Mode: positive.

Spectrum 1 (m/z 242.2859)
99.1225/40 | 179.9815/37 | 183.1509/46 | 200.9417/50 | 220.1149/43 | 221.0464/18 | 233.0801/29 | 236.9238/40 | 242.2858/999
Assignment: Ion formula probably C16H36N+. This scan alone may not settle the call. Eluted at 7.0 min.

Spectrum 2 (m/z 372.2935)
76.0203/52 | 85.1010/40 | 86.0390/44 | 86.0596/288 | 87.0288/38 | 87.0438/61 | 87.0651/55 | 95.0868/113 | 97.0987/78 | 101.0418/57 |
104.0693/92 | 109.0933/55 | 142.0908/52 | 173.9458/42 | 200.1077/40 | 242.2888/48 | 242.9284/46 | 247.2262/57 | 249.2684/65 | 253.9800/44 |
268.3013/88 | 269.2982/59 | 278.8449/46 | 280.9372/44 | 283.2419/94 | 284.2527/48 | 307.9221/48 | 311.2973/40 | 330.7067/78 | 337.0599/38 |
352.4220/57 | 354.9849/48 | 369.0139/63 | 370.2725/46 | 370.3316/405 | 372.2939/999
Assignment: Ion formula probably C21H42NO2S+. This scan alone may not settle the call. Eluted at 7.0 min.

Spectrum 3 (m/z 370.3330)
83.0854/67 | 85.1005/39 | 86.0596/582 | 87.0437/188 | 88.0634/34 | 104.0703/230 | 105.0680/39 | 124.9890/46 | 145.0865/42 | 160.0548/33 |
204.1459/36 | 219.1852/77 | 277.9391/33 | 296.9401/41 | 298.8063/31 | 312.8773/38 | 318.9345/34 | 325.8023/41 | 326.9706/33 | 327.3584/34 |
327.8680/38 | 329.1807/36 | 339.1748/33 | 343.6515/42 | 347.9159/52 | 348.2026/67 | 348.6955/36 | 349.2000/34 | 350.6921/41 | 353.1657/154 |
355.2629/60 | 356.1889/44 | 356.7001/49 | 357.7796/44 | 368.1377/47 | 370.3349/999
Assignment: Tentative formulas, best first: C22H44NO3+ 0.68. The first would be C22H43NO3 as [M+H]+. Assuming C22H44NO3+: main product ions: 145.0865 C7H13O3+, 104.0703 C4H10NO2+, 87.0437 C4H7O2+, 86.0596 C4H8NO+, 85.1005 C6H13+, 83.0854 C6H11+. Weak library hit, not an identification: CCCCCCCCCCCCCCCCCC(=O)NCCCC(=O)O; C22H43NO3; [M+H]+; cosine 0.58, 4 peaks. Eluted at 7.0 min.

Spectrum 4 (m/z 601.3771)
149.0585/183 | 150.0612/54 | 159.0882/62 | 163.1113/427 <C11H15O+> | 164.1217/69 | 219.1786/222 | 259.1747/60 | 267.1227/447 <C14H19O5+> | 268.1260/89 | 323.1862/999 <C18H27O5+> |
324.1829/92 | 324.2069/87 | 325.1878/54 <C14H29O8+> | 335.1419/50 | 381.1210/57 | 415.1862/109 | 415.4599/55 | 416.1694/89 | 433.1873/338 <C23H29O8+> | 434.1857/210 |
466.7175/54 | 471.1868/77 | 471.2374/237 <C27H35O7+> | 472.2414/67 | 489.2511/329 <C27H37O8+> | 490.2602/144 | 527.2979/183 | 528.3035/96 | 545.1459/55 | 545.3122/220 <C31H45O8+ (loss of C4H8)> |
546.3210/59 | 547.3219/69 | 562.6339/57 | 563.0824/54 | 583.3673/64 | 598.4498/59
Assignment: Ion formula probably C35H53O8+. Confidence 0.55. Eluted at 7.0 min.
Chance of each structure for C35H52O8 [M+H]+: CC(C)(C)c1cc(CCC(=O)OCC(CO)(CO)COC(=O)CCc2cc(C(C)(C)C)c(O)c(C(C)(C)C)c2)ccc1O (in silico) (0.13); something else (0.87)

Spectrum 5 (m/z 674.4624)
163.1134/536 | 203.1099/70 | 203.1435/67 <C14H19O+> | 219.1736/609 <C15H23O+> | 220.1804/112 | 233.1966/89 | 259.1729/63 | 267.1235/940 <C14H19O5+> | 268.1266/118 | 285.1357/69 |
317.1432/80 | 323.1877/847 <C21H25NO2+•> | 324.1873/215 <C25H24+•> | 325.1964/103 <C25H25+> | 335.1519/156 <C21H21NO3+•> | 337.9848/65 | 353.1639/103 <C21H23NO4+•> | 379.2520/258 <C25H33NO2+•> | 415.1736/234 | 416.1783/106 |
433.1851/183 <C23H29O8+> | 471.1954/60 | 471.2362/281 | 489.2568/138 | 490.2545/92 | 527.3015/156 | 545.3128/999 <C31H45O8+> | 546.3237/360 | 583.3680/102 | 592.0003/62 |
601.3781/461 | 602.3787/196 | 657.4412/148 | 671.4226/142 | 672.4119/79 | 674.4636/345 <precursor>
Assignment: Ion formula probably C39H64NO8+. This scan alone may not settle the call. Confidence 0.84. Eluted at 7.1 min.

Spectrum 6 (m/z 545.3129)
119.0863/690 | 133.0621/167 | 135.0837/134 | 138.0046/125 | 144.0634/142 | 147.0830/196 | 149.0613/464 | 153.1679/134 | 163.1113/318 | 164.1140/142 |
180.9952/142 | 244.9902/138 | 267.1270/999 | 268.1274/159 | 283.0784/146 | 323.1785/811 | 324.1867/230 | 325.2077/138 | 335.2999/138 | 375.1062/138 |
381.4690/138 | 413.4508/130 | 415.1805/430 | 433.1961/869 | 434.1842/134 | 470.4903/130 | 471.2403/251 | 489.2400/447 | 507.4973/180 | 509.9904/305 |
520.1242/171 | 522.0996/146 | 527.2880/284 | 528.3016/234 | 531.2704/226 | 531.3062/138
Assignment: Ion formula probably C31H45O8+. This scan alone may not settle the call. Some main peaks are unassigned, so the spectrum may be mixed. Eluted at 7.1 min.

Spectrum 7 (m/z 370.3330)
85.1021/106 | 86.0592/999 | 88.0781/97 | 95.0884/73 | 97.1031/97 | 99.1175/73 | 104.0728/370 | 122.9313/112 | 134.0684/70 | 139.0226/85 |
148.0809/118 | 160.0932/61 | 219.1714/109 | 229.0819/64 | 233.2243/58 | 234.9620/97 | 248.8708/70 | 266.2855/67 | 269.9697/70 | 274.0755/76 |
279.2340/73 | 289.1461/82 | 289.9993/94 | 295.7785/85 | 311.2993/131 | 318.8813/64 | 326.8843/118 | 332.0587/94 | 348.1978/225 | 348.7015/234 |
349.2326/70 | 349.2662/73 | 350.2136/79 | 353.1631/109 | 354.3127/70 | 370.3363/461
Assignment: Composition C22H44NO3+; not identified further. Eluted at 7.1 min.

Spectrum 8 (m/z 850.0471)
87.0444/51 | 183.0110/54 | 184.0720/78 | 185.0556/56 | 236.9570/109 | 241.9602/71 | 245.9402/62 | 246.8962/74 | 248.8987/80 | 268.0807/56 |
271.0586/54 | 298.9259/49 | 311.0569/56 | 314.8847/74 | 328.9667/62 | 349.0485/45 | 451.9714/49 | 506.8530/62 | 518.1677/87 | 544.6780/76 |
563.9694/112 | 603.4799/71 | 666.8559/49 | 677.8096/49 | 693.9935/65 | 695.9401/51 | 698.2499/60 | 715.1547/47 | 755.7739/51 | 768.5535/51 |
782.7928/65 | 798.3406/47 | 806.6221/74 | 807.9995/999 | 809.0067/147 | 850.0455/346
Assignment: Mass differences fit C3H6 to 807.9995. Small ions: 87.0444 C4H7O2+. Eluted at 7.1 min.

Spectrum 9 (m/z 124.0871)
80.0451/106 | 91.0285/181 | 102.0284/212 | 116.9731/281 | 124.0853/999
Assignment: Composition C6H10N3+; not identified further. This scan alone may not settle the call. Eluted at 7.2 min.

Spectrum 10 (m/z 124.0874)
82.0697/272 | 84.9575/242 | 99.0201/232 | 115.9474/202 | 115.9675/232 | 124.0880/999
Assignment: Ion formula probably C6H10N3+. Eluted at 7.2 min.

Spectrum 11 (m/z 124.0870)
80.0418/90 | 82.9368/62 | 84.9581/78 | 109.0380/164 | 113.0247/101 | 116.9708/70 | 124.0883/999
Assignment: Ion formula probably C6H10N3+. Eluted at 7.2 min.

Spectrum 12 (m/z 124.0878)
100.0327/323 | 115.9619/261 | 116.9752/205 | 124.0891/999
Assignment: Ion formula probably C6H10N3+. This scan alone may not settle the call. Eluted at 7.2 min.

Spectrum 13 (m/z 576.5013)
175.1526/20 | 189.1289/22 | 203.1399/21 | 203.1580/29 | 219.1752/283 <C15H23O+> | 220.1886/40 | 231.0233/20 | 250.9225/27 | 260.0683/21 | 260.9281/27 |
298.3114/317 <C19H40NO+> | 299.3130/34 | 300.3113/21 | 316.3138/22 | 355.7992/24 | 362.7224/31 | 372.6753/28 | 395.4846/22 | 413.1831/20 | 429.3175/24 |
429.8028/29 | 440.6826/22 | 446.2568/23 | 500.9457/25 | 510.6943/27 | 518.7906/26 | 519.1568/22 | 519.2578/21 | 526.1975/23 | 526.5537/30 |
537.0082/22 | 539.9953/47 | 555.7311/28 | 559.4908/23 | 573.4052/34 | 576.5015/999 <precursor>
Assignment: Ion formula probably C36H66NO4+. Confidence 0.60. Eluted at 7.3 min.

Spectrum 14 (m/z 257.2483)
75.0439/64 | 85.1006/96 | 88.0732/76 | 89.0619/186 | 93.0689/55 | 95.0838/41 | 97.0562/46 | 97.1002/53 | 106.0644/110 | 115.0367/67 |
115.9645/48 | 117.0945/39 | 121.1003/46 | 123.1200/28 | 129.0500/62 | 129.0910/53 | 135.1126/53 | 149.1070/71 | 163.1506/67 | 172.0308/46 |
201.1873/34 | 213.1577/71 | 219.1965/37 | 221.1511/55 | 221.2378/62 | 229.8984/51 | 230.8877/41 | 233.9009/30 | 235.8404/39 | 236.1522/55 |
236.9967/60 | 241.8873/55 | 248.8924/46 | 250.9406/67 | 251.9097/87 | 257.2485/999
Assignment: Ion formula probably C16H33O2+. Eluted at 7.3 min.

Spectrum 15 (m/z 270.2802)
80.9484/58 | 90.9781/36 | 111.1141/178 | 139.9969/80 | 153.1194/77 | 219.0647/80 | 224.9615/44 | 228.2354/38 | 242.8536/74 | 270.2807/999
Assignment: Ion formula probably C17H36NO+. This scan alone may not settle the call. Eluted at 7.3 min.

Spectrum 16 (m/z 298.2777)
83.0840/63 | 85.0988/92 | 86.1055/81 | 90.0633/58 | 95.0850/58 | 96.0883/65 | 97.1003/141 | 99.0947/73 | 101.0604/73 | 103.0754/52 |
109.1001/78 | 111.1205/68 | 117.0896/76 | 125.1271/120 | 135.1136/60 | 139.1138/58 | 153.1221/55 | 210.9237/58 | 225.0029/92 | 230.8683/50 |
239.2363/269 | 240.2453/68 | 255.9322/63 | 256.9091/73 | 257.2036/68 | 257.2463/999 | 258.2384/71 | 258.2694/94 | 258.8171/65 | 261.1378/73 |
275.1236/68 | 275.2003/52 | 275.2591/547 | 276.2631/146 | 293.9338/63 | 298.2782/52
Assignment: Small ions: 95.0850 C7H11+. Eluted at 7.3 min.

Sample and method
Source: Mus musculus
Mass spectrometer: Bruker impact HD (Q-TOF)
Preparation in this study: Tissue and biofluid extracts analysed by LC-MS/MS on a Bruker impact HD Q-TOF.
Treatment: saline (vehicle control)
Time: embryonic day 17.5
Material: maternal brain
Study: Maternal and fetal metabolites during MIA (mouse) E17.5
Tags: Microbiome, pregnancy, fetomaternal
